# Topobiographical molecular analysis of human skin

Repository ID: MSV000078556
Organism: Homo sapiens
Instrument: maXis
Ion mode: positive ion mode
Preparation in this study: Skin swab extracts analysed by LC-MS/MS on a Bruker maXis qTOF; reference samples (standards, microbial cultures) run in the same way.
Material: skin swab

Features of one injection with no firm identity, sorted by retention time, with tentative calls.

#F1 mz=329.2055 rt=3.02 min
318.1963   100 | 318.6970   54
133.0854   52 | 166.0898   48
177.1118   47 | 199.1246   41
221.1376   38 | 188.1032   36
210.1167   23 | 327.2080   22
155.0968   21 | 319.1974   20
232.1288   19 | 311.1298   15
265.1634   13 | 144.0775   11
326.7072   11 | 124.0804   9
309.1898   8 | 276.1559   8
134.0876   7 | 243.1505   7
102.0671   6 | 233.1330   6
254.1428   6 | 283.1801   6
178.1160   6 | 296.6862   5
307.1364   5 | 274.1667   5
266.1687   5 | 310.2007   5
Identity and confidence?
Ion formula probably C16H29N2O5+. A better scan would help confirm this.

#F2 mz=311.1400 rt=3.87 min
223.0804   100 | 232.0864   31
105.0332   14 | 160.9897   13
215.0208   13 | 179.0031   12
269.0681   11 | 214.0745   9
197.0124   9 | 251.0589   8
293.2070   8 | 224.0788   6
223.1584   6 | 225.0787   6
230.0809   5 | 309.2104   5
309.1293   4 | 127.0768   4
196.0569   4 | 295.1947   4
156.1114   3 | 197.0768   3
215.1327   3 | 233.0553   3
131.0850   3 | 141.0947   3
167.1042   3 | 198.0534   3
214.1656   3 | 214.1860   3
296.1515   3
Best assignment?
Ion formula probably C18H19N2O3+. Much of the strong signal is not assigned to this ion.

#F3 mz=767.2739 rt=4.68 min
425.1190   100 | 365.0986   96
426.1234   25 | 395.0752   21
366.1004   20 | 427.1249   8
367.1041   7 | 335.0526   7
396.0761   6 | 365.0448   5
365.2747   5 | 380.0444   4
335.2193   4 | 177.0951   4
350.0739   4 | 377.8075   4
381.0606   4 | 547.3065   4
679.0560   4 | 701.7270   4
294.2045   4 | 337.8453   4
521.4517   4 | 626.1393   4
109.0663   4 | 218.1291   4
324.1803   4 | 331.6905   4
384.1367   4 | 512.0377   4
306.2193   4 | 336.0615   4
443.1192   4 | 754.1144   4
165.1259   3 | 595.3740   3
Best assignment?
Ion formula probably C34H48NaO18+.

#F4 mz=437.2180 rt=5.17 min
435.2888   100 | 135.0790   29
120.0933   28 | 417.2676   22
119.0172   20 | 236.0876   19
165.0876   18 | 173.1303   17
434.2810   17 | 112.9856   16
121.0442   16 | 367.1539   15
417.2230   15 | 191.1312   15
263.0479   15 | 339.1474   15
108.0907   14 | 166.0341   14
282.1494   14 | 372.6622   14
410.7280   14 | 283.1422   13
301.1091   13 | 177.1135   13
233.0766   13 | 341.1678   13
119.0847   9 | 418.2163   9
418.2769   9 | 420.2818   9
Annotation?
Ion formula probably C27H30N2NaO2+. Another ion of the same compound would help confirm this.

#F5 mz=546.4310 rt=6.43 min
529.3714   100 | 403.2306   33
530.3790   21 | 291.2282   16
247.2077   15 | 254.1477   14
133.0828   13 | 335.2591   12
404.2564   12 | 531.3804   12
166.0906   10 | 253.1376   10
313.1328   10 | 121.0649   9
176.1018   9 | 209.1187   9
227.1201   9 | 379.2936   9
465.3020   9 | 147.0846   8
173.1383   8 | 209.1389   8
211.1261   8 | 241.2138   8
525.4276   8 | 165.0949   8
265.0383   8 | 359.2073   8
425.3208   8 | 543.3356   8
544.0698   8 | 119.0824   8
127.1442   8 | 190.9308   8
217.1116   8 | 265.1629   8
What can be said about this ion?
Ion formula probably C30H60NO7+. A better scan would help confirm this. Much of the strong signal is not assigned to this ion.

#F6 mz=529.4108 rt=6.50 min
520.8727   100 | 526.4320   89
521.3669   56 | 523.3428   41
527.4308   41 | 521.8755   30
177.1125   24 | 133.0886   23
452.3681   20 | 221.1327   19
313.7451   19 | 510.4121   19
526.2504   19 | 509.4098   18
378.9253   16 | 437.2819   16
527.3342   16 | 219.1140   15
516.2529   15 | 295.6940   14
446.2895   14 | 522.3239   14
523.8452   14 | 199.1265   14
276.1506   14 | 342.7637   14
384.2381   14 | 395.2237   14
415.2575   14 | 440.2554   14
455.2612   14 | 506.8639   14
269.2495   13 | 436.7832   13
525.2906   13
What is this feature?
Ion formula probably C30H57O7+. Another ion of the same compound would help confirm this.

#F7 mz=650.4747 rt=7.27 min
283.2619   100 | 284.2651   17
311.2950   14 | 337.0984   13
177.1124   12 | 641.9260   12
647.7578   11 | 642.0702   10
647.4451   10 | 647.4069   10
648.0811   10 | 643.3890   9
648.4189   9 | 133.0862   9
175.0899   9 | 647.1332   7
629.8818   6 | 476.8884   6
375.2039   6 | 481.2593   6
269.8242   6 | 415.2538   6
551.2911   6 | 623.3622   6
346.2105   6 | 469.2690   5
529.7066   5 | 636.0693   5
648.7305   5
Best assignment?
Ion formula probably C32H69NNaO10+. Another ion of the same compound would help confirm this.

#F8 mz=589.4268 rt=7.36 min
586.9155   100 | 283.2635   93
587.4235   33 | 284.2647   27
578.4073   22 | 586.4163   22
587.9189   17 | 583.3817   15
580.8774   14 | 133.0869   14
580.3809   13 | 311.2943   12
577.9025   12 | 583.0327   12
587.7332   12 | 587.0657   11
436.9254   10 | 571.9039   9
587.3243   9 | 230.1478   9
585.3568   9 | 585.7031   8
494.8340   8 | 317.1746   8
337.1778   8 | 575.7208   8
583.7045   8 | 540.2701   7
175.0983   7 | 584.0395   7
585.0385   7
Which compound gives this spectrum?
Ion formula probably C30H62NaO9+. Another ion of the same compound would help confirm this. Much of the strong signal is not assigned to this ion.

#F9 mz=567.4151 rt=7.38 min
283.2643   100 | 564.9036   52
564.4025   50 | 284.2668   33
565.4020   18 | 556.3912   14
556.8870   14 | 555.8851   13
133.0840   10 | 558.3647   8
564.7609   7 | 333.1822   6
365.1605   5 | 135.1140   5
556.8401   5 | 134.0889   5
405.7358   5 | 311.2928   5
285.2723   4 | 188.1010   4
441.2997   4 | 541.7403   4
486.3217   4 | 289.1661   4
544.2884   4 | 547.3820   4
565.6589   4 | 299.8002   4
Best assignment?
Assigned ions: 333.1822 C18H25N2O4+, 311.2928 C20H39O2+, 283.2643 C18H35O2+. Ion formula probably C35H55N2O4+.

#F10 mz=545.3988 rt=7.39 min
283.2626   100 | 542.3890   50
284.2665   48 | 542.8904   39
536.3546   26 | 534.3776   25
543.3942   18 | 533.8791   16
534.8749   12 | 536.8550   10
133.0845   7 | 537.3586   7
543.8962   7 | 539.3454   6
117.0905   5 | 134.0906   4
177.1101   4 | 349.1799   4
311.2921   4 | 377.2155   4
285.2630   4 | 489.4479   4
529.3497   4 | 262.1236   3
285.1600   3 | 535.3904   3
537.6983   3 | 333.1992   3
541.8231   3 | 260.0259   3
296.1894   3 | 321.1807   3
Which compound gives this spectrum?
Ion formula probably C28H58NaO8+. Another ion of the same compound would help confirm this.

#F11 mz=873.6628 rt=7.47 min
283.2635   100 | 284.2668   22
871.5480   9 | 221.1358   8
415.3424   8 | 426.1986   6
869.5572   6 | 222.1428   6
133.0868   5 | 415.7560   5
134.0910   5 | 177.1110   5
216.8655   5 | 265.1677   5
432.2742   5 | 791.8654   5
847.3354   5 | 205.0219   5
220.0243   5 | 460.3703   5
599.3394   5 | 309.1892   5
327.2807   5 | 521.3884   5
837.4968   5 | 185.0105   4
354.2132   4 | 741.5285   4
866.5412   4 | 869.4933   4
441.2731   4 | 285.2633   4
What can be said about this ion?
Ion formula probably C49H94O10P+. Another ion of the same compound would help confirm this.

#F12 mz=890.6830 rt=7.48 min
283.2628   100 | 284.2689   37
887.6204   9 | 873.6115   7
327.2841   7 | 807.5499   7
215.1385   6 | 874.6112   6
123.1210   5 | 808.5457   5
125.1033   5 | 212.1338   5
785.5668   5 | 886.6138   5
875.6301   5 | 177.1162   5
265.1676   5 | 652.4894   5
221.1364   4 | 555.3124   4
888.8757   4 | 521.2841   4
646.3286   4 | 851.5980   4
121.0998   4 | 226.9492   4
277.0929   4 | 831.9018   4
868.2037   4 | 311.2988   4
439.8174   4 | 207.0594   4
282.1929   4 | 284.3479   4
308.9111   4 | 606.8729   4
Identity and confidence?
Ion formula probably C49H97NO10P+.

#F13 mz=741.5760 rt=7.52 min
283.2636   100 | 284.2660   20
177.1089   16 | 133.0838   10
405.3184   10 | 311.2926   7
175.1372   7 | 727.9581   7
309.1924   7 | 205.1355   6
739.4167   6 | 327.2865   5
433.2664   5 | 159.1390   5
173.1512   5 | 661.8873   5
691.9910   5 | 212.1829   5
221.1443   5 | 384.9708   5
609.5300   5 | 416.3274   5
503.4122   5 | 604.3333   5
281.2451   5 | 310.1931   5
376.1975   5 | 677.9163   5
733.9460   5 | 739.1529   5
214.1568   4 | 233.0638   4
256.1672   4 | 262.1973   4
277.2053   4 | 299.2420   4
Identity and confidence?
Ion formula probably C43H82O7P+. Another ion of the same compound would help confirm this.

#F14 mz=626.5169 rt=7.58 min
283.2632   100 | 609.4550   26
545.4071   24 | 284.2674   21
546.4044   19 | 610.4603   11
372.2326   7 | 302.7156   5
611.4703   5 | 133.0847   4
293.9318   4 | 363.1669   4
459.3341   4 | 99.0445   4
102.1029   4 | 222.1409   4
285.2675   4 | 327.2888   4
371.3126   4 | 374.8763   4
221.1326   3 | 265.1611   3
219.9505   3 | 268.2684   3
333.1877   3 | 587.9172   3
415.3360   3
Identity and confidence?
Ion formula probably C33H72NO9+.
Structure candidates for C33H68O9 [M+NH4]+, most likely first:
  CCCCCCCCCCCCCCCCCOCCOCCOCCOCCOCCOCCOCCOCCO 0.25
  CCCCCCCCCCCCCCCCOCCOCCOCCOCCOCCOCCOCCOCCOC 0.03
  other 0.72

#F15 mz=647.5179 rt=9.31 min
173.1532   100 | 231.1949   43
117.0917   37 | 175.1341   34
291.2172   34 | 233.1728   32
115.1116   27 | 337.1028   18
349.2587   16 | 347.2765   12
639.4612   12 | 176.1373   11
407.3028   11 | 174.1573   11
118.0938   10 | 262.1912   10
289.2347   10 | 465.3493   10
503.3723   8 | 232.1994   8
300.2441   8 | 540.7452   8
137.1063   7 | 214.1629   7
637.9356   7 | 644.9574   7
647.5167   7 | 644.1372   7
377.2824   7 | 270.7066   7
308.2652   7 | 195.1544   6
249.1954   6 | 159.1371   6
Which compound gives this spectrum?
Ion formula probably C35H71N2O8+. Another ion of the same compound would help confirm this.
